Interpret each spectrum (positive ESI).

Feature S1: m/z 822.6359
146.982, 3 | 184.073, 100 = C5H15NO4P+ | 617.586, 4 = C41H77O3+ | 639.570, 3 | 763.561, 14 = C45H80O7P+ loss of C3H9N | 822.642, 30 = C48H89NO7P+ precursor
Assignment: Ion C48H89NO7P+, likely [M+H]+ of C48H88NO7P; structure open. This scan alone may not settle the call. RT 3646 s.

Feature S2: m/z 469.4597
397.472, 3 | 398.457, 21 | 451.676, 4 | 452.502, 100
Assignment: Tentative composition C30H61O3+. This scan alone may not settle the call. Much of the strong signal is not assigned to this ion. RT 3677 s.

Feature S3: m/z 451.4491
95.085, 10 = C7H11+ | 97.101, 9 = C7H13+ | 109.101, 9 = C8H13+ | 111.117, 6 = C8H15+ | 123.117, 7 = C9H15+ | 137.133, 4 = C10H17+ | 139.112, 3 = C9H15O+ | 149.133, 3 = C11H17+ | 153.128, 3 = C10H17O+ | 377.378, 3 = C26H49O+ loss of C4H10O | 379.394, 3 = C26H51O+ loss of C4H8O | 397.404, 56 = C26H53O2+ loss of C4H6 | 398.408, 5 | 451.451, 100 = C30H59O2+ precursor
Assignment: Tentative composition C30H59O2+. This ion alone may not settle the call. RT 3673 s.

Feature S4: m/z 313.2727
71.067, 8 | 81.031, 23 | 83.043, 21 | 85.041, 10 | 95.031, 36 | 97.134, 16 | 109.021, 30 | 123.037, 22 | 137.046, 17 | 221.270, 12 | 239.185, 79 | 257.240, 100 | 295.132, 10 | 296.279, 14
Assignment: Tentative composition C19H37O3+. This scan alone may not settle the call. Much of the strong signal is not assigned to this ion. RT 3663 s.

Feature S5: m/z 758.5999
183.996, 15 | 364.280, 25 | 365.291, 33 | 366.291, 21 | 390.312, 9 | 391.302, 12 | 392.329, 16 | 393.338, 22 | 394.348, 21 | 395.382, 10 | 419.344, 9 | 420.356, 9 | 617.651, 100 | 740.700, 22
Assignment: Tentative composition C43H85NO7P+. This scan alone may not settle the call. RT 3672 s.

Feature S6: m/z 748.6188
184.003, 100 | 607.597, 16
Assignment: Tentative composition C42H87NO7P+. RT 3683 s.

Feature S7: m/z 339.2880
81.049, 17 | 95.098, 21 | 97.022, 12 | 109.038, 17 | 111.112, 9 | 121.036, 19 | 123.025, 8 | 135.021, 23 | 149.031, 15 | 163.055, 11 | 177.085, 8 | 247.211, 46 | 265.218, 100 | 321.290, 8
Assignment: Tentative composition C21H39O3+. Much of the strong signal is not assigned to this ion. RT 3684 s.

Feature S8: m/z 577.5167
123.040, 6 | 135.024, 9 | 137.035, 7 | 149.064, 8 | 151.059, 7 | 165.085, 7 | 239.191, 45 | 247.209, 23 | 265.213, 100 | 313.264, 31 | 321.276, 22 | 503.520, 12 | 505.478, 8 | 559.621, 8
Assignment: Tentative composition C37H69O4+. This scan alone may not settle the call. Much of the strong signal is not assigned to this ion. RT 3677 s.

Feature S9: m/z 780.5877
294.349, 3 | 389.309, 42 = C28H39N+• | 392.279, 100 = C23H38NO4+ | 420.303, 7 | 639.597, 5 | 736.580, 10 | 737.582, 4 | 762.640, 13
Assignment: Tentative composition C45H83NO7P+. Class: Glycerophospholipids. RT 3639 s.

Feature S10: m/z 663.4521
439.204, 14 = C26H32O4P+ | 495.266, 100 = C30H40O4P+ loss of C12H24 | 551.329, 77 = C34H48O4P+ loss of C8H16 | 607.391, 26 = C38H56O4P+ loss of C4H8 | 663.455, 4 = C42H64O4P+ precursor
Assignment: Likely Tris(2,4-di-tert-butylphenyl)phosphate, CC(C)(C)c1ccc(OP(=O)(Oc2ccc(C(C)(C)C)cc2C(C)(C)C)Oc2ccc(C(C)(C)C)cc2C(C)(C)C)c(C(C)(C)C)c1 or a close isomer (C42H63O4P, [M+H]+). Class: Organic phosphoric acids and derivatives. RT 3648 s.
Structure candidates for C42H63O4P [M+H]+, most likely first: Tris(2,4-di-tert-butylphenyl)phosphate, CC(C)(C)c1ccc(OP(=O)(Oc2ccc(C(C)(C)C)cc2C(C)(C)C)Oc2ccc(C(C)(C)C)cc2C(C)(C)C)c(C(C)(C)C)c1 0.40 | tris(3,5-ditert-butylphenyl) phosphate, CC(C)(C)c1cc(OP(=O)(Oc2cc(C(C)(C)C)cc(C(C)(C)C)c2)Oc2cc(C(C)(C)C)cc(C(C)(C)C)c2)cc(C(C)(C)C)c1 0.04 | something else 0.56

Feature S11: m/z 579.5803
282.280, 4 = C18H36NO+ | 295.311, 28 = C19H39N2+ | 296.295, 100 = C19H38NO+ | 309.327, 28 = C20H41N2+ | 310.311, 97 = C20H40NO+ | 313.322, 49 = C19H41N2O+ | 324.326, 5 = C21H42NO+ | 327.337, 49 = C20H43N2O+ | 579.576, 6 = C37H75N2O2+ precursor
Assignment: Likely N-[2-(heptadecanoylamino)ethyl]octadecanamide, CCCCCCCCCCCCCCCCCC(=O)NCCNC(=O)CCCCCCCCCCCCCCCC or a close isomer (C37H74N2O2, [M+H]+). Class: Fatty Acyls. RT 3667 s.
Structure candidates for C37H74N2O2 [M+H]+, most likely first: N-[2-(heptadecanoylamino)ethyl]octadecanamide, CCCCCCCCCCCCCCCCCC(=O)NCCNC(=O)CCCCCCCCCCCCCCCC 0.74 | something else 0.26

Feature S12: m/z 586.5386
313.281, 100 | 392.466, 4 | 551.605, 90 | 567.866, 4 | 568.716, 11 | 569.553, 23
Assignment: The ion is C35H72NO5+. This scan alone may not settle the call. Much of the strong signal is not assigned to this ion. RT 3659 s.

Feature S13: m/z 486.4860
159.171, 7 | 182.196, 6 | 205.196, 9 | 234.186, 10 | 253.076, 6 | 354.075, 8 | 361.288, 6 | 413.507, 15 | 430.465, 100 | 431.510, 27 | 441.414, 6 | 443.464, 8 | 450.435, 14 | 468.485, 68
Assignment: Tentative composition C30H64NO3+. RT 3675 s.

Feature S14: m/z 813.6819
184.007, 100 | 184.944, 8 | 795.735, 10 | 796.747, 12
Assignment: Probably SM 42:2;O2, C47H93N2O6P, as [M+H]+. This scan alone may not settle the call. RT 3638 s.

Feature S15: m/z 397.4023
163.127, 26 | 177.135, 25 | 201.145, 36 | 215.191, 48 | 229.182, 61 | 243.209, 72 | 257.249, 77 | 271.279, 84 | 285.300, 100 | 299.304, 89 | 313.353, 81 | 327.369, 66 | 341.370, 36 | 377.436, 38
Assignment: Tentative composition C26H53O2+. Much of the strong signal is not assigned to this ion. RT 3674 s.

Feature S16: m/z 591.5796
307.311, 28 = C20H39N2+ | 308.295, 100 = C20H38NO+ | 309.327, 26 = C20H41N2+ | 310.310, 98 = C20H40NO+ | 313.274, 6 | 325.322, 44 = C20H41N2O+ | 327.337, 43 = C20H43N2O+
Assignment: Tentatively N-[2-[[(Z)-octadec-9-enoyl]amino]ethyl]octadecanamide, CCCCCCCCC=CCCCCCCCC(=O)NCCNC(=O)CCCCCCCCCCCCCCCCC or a related isomer (C38H74N2O2, [M+H]+). Class: Fatty Acyls. RT 3657 s.
Structure candidates for C38H74N2O2 [M+H]+, most likely first: N-[2-[[(Z)-octadec-9-enoyl]amino]ethyl]octadecanamide, CCCCCCCCC=CCCCCCCCC(=O)NCCNC(=O)CCCCCCCCCCCCCCCCC 0.64 | something else 0.36

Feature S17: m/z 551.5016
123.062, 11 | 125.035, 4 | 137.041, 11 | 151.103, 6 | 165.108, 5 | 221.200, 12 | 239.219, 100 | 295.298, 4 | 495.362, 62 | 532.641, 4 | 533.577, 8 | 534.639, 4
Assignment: The ion is C35H67O4+. This scan alone may not settle the call. Much of the strong signal is not assigned to this ion. RT 3660 s.

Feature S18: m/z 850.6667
183.992, 100 = C7H5O4P+• | 667.539, 3 | 709.687, 18 = C49H89O2+ loss of CH4NO5P | 790.707, 5 | 791.669, 8 = C49H92O5P+ loss of CHNO2
Assignment: Tentative composition C50H93NO7P+. Class: Glycerophospholipids. This scan alone may not settle the call. RT 3684 s.

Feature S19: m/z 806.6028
95.085, 4 | 184.073, 62 = C5H15NO4P+ | 185.077, 7 | 294.316, 5 = C20H40N+ | 385.274, 7 = C25H37O3+ | 386.278, 12 | 387.281, 7 | 389.305, 14 = C25H41O3+ | 392.293, 18 = C20H43NO4P+ | 415.321, 100 = C27H43O3+ | 665.586, 4 = C45H77O3+ loss of C2H8NO4P | 762.549, 3
Assignment: Tentative composition C47H85NO7P+. RT 3640 s.

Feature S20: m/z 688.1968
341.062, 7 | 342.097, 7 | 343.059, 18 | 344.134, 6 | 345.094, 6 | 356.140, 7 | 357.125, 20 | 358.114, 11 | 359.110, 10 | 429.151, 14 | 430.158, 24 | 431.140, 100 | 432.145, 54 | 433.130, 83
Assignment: Formula candidates: C34H35NNaO13+ 0.15. RT 3680 s.

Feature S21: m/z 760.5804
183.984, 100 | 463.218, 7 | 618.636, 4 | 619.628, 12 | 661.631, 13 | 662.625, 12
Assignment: Tentative composition C42H83NO8P+. This scan alone may not settle the call. Much of the strong signal is not assigned to this ion. RT 3663 s.

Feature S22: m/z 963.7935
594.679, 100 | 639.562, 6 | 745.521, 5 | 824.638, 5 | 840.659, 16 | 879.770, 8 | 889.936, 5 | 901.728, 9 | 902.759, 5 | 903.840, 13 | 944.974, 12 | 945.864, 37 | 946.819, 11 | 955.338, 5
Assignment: Tentative composition C57H107N2O9+. This ion alone may not settle the call. RT 3670 s.

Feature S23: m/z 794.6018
95.085, 4 = C7H11+ | 109.101, 4 | 121.101, 5 = C9H13+ | 135.117, 5 = C10H15+ | 146.982, 97 = C2H5NaO4P+ | 184.073, 41 | 279.268, 3 | 307.300, 28 = C21H39O+ | 347.174, 3 | 589.555, 22 | 611.538, 21 | 735.530, 100 = C41H77NaO7P+ loss of C3H9N | 736.531, 3 | 794.606, 13 = C44H86NNaO7P+ precursor
Assignment: Tentatively the lipid PC O-36:2 (C44H86NO7P, [M+Na]+). RT 3632 s.

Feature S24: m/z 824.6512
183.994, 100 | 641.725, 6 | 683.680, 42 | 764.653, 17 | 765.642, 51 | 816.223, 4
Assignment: Tentative composition C48H91NO7P+. This scan alone may not settle the call. RT 3649 s.

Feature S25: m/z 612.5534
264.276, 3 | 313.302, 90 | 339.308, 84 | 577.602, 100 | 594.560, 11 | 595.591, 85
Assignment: The ion is C37H74NO5+. This scan alone may not settle the call. Much of the strong signal is not assigned to this ion. RT 3674 s.

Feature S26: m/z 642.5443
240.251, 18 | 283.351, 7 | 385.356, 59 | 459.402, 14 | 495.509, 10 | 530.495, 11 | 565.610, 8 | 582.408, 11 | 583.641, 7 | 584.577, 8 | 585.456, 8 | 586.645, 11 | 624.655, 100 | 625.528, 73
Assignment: Tentative composition C41H72NO4+. RT 3651 s.

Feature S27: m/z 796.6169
146.982, 55 = C2H5NaO4P+ | 184.074, 31 | 591.572, 49 = C39H75O3+ | 592.575, 5 | 613.554, 25 | 737.547, 100 = C41H79NaO7P+ loss of C3H9N | 738.550, 12 | 796.620, 12 = C44H88NNaO7P+ precursor
Assignment: Tentative composition C44H88NNaO7P+. Class: Glycerophospholipids. RT 3654 s.

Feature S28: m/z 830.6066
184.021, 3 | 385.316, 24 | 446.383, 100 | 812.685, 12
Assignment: The ion is C49H85NO7P+. This scan alone may not settle the call. RT 3635 s.

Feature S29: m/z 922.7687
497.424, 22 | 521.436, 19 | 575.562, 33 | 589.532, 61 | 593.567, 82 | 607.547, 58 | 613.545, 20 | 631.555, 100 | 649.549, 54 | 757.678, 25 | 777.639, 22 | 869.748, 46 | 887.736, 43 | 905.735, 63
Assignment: The ion is C55H104NO9+. This scan alone may not settle the call. RT 3668 s.

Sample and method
Source: Homo sapiens
Mass spectrometer: LTQ Orbitrap Velos
Study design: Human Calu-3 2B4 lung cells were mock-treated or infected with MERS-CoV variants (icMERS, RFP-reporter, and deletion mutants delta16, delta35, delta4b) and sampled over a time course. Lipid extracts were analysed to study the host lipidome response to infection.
Time: 18 hours
Treatment: MERS-CoV delta35 mutant infection
Material: Calu-3 2B4 cells
Method: lipidomics, positive mode
Title: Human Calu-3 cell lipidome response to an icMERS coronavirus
